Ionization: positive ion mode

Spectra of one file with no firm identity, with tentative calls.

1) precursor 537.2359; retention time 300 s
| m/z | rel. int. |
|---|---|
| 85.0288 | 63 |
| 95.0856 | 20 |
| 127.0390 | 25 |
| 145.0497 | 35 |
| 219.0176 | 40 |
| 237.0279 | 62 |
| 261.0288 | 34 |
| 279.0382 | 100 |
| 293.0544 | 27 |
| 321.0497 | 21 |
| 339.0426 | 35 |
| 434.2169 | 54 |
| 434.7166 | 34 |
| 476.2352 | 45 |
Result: By mass alone: 145.0497 C6H9O4+, 127.0390 C6H7O3+, 95.0856 C7H11+, 85.0288 C4H5O2+. No confident formula. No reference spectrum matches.

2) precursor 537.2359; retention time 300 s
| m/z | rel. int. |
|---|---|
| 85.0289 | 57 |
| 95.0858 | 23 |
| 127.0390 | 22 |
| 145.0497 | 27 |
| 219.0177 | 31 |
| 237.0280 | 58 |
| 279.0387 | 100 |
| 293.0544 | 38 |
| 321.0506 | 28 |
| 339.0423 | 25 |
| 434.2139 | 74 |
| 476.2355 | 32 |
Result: By mass alone: 145.0497 C6H9O4+, 127.0390 C6H7O3+, 95.0858 C7H11+, 85.0289 C4H5O2+. No confident formula. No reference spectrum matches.

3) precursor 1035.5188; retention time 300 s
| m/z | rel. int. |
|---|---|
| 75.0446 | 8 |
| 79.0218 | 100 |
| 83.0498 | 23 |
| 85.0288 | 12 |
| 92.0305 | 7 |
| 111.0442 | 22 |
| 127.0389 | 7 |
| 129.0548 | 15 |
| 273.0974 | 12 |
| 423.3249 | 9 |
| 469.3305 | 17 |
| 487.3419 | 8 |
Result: By mass alone: 129.0548 C6H9O3+, 127.0389 C6H7O3+, 111.0442 C6H7O2+, 85.0288 C4H5O2+. No confident formula. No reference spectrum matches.

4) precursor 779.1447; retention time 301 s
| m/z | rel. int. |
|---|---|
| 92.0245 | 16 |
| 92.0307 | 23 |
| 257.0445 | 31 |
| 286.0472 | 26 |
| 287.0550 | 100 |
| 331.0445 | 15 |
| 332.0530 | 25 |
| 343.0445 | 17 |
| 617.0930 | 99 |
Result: Neutral losses: C6H10O5 to 617.0930. By mass alone: 92.0245 C4H2N3+. No confident formula. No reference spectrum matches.

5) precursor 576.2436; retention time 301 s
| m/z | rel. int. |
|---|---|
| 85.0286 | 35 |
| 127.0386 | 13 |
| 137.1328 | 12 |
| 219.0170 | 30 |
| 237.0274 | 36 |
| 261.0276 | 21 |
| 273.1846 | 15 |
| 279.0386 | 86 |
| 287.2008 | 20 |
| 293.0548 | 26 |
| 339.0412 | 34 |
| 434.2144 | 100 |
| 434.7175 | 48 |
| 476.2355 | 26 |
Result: By mass alone: 137.1328 C10H17+, 127.0386 C6H7O3+, 85.0286 C4H5O2+. No confident formula. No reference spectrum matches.

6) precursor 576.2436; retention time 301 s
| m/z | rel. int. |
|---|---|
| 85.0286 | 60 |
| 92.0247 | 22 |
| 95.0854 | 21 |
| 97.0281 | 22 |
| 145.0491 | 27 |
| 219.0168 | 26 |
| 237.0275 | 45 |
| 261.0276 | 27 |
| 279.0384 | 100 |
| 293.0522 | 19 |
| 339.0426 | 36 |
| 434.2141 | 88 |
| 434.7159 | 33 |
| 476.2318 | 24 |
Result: By mass alone: 97.0281 C5H5O2+, 95.0854 C7H11+, 92.0247 C4H2N3+, 85.0286 C4H5O2+. No confident formula. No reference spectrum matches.

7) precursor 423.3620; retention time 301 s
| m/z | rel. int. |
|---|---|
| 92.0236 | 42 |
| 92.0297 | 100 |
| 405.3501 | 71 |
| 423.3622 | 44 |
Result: The ion is C30H47O+. May be an in-source fragment. Much of the strong signal is not assigned to this ion.

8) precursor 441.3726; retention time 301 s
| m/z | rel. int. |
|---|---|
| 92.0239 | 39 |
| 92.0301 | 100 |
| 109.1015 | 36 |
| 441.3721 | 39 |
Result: The ion is C30H49O2+. May be an in-source fragment. Much of the strong signal is not assigned to this ion.

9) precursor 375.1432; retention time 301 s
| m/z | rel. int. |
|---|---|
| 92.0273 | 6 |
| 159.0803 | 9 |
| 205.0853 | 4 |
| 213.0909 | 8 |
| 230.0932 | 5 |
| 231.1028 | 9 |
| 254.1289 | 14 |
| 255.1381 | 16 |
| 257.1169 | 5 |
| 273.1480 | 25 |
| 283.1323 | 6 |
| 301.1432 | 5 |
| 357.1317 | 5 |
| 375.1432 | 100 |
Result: Neutral losses: H2O to 357.1317, C2H2O3 to 301.1432, C6H10O5 to 213.0909. Ion C20H23O7+, likely [M+H]+ of C20H22O7; structure open.

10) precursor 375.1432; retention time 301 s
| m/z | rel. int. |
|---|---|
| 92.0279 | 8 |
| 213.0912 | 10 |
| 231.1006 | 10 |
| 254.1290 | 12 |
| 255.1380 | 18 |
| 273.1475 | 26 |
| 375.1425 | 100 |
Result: Neutral losses: C6H10O5 to 213.0912. Ion C20H23O7+, likely [M+H]+ of C20H22O7; structure open.

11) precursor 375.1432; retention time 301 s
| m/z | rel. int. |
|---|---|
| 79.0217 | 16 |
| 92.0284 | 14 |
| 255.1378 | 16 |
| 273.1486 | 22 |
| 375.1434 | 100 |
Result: Ion C20H23O7+, likely [M+H]+ of C20H22O7; structure open. A better scan would help confirm this.

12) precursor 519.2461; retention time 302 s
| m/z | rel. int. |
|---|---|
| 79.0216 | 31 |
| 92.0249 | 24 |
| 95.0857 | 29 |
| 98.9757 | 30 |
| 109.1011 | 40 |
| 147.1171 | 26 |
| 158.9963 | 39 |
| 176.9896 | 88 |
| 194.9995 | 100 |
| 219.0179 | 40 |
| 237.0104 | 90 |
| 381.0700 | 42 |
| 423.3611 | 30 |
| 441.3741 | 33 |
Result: By mass alone: 147.1171 C11H15+, 109.1011 C8H13+, 95.0857 C7H11+, 92.0249 C4H2N3+. No confident formula. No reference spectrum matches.

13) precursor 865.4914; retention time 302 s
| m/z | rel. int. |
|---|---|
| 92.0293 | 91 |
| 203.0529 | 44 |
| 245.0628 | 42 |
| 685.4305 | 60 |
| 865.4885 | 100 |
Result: Neutral losses: C6H12O6 to 685.4305. Ion formula probably C44H74NaO15+.

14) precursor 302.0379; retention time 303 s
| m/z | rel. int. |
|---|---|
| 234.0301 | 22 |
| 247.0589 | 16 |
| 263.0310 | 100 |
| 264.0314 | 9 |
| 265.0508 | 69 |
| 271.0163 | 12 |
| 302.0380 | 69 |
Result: Likely inorganic or metal-containing ion. A better scan would help confirm this.

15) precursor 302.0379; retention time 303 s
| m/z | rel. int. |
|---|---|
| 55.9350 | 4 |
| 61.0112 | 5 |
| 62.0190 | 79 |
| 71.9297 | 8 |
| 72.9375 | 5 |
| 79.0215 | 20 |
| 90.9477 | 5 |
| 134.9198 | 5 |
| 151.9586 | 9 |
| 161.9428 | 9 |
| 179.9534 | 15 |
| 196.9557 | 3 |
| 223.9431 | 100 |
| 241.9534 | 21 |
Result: Likely inorganic or metal-containing ion.

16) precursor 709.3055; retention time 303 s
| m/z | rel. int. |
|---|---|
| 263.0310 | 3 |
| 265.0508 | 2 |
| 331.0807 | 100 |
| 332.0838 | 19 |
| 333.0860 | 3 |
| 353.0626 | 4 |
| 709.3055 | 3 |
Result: The ion is C35H49O15+. A better scan would help confirm this.

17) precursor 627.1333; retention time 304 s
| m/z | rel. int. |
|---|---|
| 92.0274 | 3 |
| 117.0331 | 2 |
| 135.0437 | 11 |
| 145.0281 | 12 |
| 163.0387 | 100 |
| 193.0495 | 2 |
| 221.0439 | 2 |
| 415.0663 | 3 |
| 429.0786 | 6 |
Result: [M+H]+ of C30H26O15; a weak lead is O=C(C=Cc1ccc(O)c(O)c1)OCC1OC(Oc2ccc(-c3oc4cc(O)cc(O)c4c(=O)c3O)cc2O)C(O)C(O)C1O or something close to it.

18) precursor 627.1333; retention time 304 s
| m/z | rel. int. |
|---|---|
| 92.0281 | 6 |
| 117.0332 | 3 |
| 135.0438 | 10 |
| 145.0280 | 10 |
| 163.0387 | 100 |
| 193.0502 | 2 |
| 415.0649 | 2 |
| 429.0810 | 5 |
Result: [M+H]+ of C30H26O15; a weak lead is O=C(C=Cc1ccc(O)c(O)c1)OCC1OC(Oc2ccc(-c3oc4cc(O)cc(O)c4c(=O)c3O)cc2O)C(O)C(O)C1O or something close to it.

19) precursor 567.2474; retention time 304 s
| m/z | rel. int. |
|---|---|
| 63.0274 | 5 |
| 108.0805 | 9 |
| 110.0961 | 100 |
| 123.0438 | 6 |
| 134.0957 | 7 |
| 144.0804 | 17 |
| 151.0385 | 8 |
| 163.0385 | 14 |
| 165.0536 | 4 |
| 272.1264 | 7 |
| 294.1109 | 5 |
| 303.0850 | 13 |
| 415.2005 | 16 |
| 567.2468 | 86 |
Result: Ion formula probably C34H35N2O6+.

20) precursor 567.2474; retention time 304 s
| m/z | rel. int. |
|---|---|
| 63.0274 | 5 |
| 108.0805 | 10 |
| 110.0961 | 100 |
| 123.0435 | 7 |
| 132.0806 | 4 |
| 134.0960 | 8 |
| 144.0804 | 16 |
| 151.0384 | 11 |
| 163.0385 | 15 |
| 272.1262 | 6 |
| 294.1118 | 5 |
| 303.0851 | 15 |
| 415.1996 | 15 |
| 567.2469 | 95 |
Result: Ion formula probably C34H35N2O6+.

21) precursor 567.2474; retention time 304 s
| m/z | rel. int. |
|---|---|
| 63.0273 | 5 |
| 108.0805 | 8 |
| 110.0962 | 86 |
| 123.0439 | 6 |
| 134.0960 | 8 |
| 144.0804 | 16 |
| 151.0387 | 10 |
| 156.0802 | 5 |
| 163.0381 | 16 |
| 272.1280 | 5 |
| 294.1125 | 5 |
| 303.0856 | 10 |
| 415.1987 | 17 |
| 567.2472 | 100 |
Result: Ion formula probably C34H35N2O6+.

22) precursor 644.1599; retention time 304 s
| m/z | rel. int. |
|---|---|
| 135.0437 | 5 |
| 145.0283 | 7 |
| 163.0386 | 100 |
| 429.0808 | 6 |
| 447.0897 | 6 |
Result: Ion formula probably C30H30NO15+.
Possible structures for C30H26O15 [M+NH4]+ (probability): O=C(C=Cc1ccc(O)c(O)c1)OCC1OC(Oc2cc(O)c3c(=O)c(O)c(-c4ccc(O)c(O)c4)oc3c2)C(O)C(O)C1O, p=0.05; O=C(C=Cc1ccc(O)c(O)c1)OC1C(Oc2c(-c3ccc(O)c(O)c3)oc3cc(O)cc(O)c3c2=O)OC(CO)C(O)C1O, p=0.05; O=C(C=Cc1ccc(O)c(O)c1)OCC1OC(Oc2ccc(-c3oc4cc(O)cc(O)c4c(=O)c3O)cc2O)C(O)C(O)C1O, p=0.04; O=C(C=Cc1ccc(O)c(O)c1)OCC1OC(Oc2cc3oc(-c4ccc(O)cc4)c(O)c(=O)c3c(O)c2O)C(O)C(O)C1O, p=0.03; not listed, p=0.83

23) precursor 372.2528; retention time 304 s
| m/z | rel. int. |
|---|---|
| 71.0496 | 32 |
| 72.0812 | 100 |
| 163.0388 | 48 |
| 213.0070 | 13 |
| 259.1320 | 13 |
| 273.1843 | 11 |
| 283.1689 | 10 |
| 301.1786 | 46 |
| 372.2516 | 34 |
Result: Ion formula probably C23H34NO3+.
Possible structures for C23H33NO3 [M+H]+ (probability): CCCCCc1cc(O)c(C2C=C(C)CCC2)c(O)c1C(=O)N(C)C1CC1, p=0.24; CCCCCc1cc(O)c(C2C=C(C)CCC2)c(O)c1C(=O)N1CCCC1, p=0.12; not listed, p=0.64

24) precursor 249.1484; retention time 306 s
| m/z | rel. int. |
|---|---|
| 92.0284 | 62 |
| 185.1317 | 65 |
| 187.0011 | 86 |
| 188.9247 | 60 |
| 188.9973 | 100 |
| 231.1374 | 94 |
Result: Neutral losses: H2O to 231.1374, CH2O2 + H2O to 185.1317. Ion C15H21O3+, likely [M+H]+ of C15H20O3; structure open. Much of the strong signal is not assigned to this ion.

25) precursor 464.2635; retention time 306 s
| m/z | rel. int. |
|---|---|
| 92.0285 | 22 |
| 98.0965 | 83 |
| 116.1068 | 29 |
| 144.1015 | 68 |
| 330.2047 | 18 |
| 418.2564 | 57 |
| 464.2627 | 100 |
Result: Ion formula probably C25H38NO7+. A better scan would help confirm this.
Possible structures for C25H37NO7 [M+H]+ (probability): COCC12CCC(OC)C34C(C(CC13)C13C=CC(CC41)C(O)C3(OC)OC)N(C(=O)OC)C2, p=0.26; COCOC1C2C=CC3(O)C4CC5C6(COC)CCC(OC)C5(C(C2)C13)C4N(C(=O)OC)C6, p=0.03; not listed, p=0.71

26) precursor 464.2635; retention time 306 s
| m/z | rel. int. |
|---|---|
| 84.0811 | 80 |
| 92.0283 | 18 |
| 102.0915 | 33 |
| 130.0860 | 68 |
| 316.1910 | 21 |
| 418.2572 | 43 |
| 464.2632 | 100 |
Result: Neutral losses: CH2O2 to 418.2572. Ion formula probably C25H38NO7+.

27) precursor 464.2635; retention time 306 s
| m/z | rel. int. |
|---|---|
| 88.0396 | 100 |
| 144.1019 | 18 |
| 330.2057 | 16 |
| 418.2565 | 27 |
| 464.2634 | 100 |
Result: Ion formula probably C25H38NO7+.
Possible structures for C25H37NO7 [M+H]+ (probability): COCC12CCC(OC)C34C(C(CC13)C13C=CC(CC41)C(O)C3(OC)OC)N(C(=O)OC)C2, p=0.37; COCOC1C2C=CC3(O)C4CC5C6(COC)CCC(OC)C5(C(C2)C13)C4N(C(=O)OC)C6, p=0.04; not listed, p=0.59

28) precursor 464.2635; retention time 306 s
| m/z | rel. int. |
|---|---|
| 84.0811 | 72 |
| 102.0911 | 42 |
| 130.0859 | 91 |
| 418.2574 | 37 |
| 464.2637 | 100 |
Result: Neutral losses: CH2O2 to 418.2574. Ion formula probably C25H38NO7+.

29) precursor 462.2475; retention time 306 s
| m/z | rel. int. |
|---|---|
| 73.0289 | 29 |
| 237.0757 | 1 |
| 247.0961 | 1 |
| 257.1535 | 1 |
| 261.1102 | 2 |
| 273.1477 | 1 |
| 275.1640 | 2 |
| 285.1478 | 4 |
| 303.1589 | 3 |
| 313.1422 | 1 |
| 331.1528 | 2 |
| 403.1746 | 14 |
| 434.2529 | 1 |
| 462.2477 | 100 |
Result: Neutral losses: C3H9N to 403.1746. By mass alone: 73.0289 C3H5O2+. No confident formula. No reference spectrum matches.
